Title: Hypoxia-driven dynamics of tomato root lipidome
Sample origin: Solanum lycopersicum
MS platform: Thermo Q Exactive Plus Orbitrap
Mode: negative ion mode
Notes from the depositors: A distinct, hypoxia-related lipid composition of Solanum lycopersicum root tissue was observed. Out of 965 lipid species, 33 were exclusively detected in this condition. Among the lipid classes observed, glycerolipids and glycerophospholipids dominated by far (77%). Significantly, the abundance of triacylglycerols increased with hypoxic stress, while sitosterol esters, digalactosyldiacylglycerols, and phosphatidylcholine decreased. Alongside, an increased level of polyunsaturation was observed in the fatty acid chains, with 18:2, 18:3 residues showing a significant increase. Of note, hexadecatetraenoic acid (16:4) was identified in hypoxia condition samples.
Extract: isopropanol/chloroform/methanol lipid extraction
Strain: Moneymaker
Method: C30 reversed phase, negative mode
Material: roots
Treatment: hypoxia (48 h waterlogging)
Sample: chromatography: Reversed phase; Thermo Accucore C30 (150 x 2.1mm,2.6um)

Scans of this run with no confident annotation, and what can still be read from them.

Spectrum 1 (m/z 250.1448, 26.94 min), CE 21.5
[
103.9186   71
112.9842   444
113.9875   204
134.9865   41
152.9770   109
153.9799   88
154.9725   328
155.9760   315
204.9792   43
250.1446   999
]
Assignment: Likely inorganic or metal-containing ion. The spectrum may be mixed.

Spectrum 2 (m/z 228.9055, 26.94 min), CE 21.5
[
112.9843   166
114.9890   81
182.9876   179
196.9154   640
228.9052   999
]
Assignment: Likely inorganic or metal-containing ion. The spectrum may be mixed.

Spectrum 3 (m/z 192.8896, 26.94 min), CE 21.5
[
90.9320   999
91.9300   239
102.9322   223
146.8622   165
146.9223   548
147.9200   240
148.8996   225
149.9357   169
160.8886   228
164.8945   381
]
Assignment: Likely inorganic or metal-containing ion. The spectrum may be mixed.

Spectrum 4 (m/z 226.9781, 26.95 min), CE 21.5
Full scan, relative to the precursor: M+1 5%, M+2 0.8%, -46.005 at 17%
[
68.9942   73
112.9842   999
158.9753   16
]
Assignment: Likely inorganic or metal-containing ion. This scan alone may not settle the call.

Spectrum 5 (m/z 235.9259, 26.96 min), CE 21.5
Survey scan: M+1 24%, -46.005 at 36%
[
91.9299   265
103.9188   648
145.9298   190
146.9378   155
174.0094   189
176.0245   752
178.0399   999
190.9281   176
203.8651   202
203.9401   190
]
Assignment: Likely inorganic or metal-containing ion.

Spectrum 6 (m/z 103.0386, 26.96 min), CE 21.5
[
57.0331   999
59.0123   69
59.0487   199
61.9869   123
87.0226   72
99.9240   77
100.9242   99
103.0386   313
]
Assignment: Precursor loses CO2 to 59.0487, CH2O2 to 57.0331. No formula scored well. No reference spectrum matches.

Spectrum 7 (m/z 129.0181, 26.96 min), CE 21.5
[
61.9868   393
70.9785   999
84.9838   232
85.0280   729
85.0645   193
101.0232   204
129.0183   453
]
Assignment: Likely inorganic or metal-containing ion. This scan alone may not settle the call. The spectrum may be mixed.

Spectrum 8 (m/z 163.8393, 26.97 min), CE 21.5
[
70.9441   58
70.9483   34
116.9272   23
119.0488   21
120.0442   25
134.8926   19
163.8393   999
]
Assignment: Likely inorganic or metal-containing ion.
